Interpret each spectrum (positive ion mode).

{"title": 1, "precursorMz": 291.1589, "z": "1+", "masses": [95.0845,109.1005,119.0847,231.1372,249.1826,255.1724,259.1667,271.0158,273.1842,273.2201,281.0371,285.0312,289.0266,291.1572], "heights": [2,2,2,2,3,2,2,2,3,2,2,2,3,100], "assignment": ["C7H11+","C8H13+","C9H11+","C15H19O2+ loss of C2H4O2","","","","","","","","","","precursor"]}
ID: Best ion formula, uncertain: C17H23O4+. A better scan would help confirm this. Elutes at 9.6 min.

{"title": 2, "precursorMz": 585.2703, "z": "1+", "masses": [109.1005,119.0839,121.1008,135.0803,135.1165,145.1005,151.1111,159.1168,497.2928,505.2580,541.2786,549.2620,567.2540,585.2635], "heights": [7,5,6,4,4,3,3,5,7,9,100,8,10,38], "assignment": ["C8H13+","","C9H13+","","","","","C12H15+","","C32H33N4O2+ loss of CH4O4","C32H37N4O4+ loss of CO2","","","precursor"]}
ID: C33H37N4O6+; most likely C33H36N4O6 as [M+H]+. No structure assigned. Elutes at 9.5 min.

{"title": 3, "precursorMz": 389.2300, "z": "1+", "masses": [109.1006,119.0849,121.1008,123.1162,173.0962,245.1155,263.1236,329.2105,353.1709,353.2085,357.2034,371.2200,383.9972,389.2292], "heights": [3,2,3,3,3,2,7,20,3,3,3,4,5,100], "assignment": ["C8H13+","C9H11+","C9H13+","C9H15+","C12H13O+","","C13H20NaO4+","C21H29O3+ loss of H5NaO2","","","","","","precursor"]}
ID: C21H34NaO5+; most likely C21H34O5 as [M+Na]+. No structure assigned. A better scan would help confirm this. Elutes at 9.5 min.

{"title": 4, "precursorMz": 518.4048, "z": "1+", "masses": [104.1065,105.1096,132.1014,518.4033], "heights": [47,2,14,100], "assignment": ["C5H14NO+","","C6H14NO2+","precursor"]}
ID: Tentatively LDGCC 18:0, CCCCCCCCCCCCCCCCCC(=O)OCC(O)COC(OCC[N+](C)(C)C)C(=O)[O-] or a related isomer (C28H55NO7, [M+H]+). Elutes at 9.6 min.
Possible structures for C28H55NO7 [M+H]+ (probability): 0.61 LDGCC 18:0, CCCCCCCCCCCCCCCCCC(=O)OCC(O)COC(OCC[N+](C)(C)C)C(=O)[O-] | 0.39 other

{"title": 5, "precursorMz": 555.2927, "z": "1+", "masses": [81.0693,95.0849,98.0489,98.9835,109.1005,121.1003,123.0795,123.1159,155.0096,205.1208,227.1414,239.2345,313.2723,519.2051], "heights": [12,14,8,8,12,8,8,11,100,8,8,8,57,9], "assignment": ["C6H9+","C7H11+","","","C8H13+","C9H13+","C8H11O+","C9H15+","","C13H17O2+","C16H19O+","","C19H37O3+",""]}
ID: Best ion formula, uncertain: C30H44NaO8+. A better scan would help confirm this. Elutes at 9.5 min.

{"title": 6, "precursorMz": 482.3604, "z": "1+", "masses": [86.0959,104.1065,124.9994,184.0727,482.3587], "heights": [5,100,4,24,25], "assignment": ["C5H12N+","C5H14NO+","","C5H15NO4P+","precursor"]}
ID: Likely the lipid LPC O-16:0 (C24H52NO6P, [M+H]+). Elutes at 9.5 min.

{"title": 7, "precursorMz": 546.3635, "z": "1+", "masses": [74.0596,116.0701,130.0493,134.0806,144.0649,162.0755,190.0703,282.1175,339.2882], "heights": [9,16,32,61,59,8,100,9,4], "assignment": ["C3H8NO+","C5H10NO2+","C5H8NO3+","C5H12NO3+","C6H10NO3+","C6H12NO4+","C7H12NO5+","C10H20NO8+",""]}
ID: Best ion formula, uncertain: C28H52NO9+. Elutes at 9.5 min.

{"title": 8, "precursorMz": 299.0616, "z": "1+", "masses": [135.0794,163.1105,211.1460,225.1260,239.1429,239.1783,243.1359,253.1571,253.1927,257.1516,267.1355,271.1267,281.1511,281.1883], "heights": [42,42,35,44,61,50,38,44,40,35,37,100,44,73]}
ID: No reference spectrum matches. Formula: undetermined. Low-mass fragments fit 135.0794 C9H11O+. Elutes at 9.7 min.

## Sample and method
Source given for the study: environmental samples
Instrument: LTQ Orbitrap Elite
Study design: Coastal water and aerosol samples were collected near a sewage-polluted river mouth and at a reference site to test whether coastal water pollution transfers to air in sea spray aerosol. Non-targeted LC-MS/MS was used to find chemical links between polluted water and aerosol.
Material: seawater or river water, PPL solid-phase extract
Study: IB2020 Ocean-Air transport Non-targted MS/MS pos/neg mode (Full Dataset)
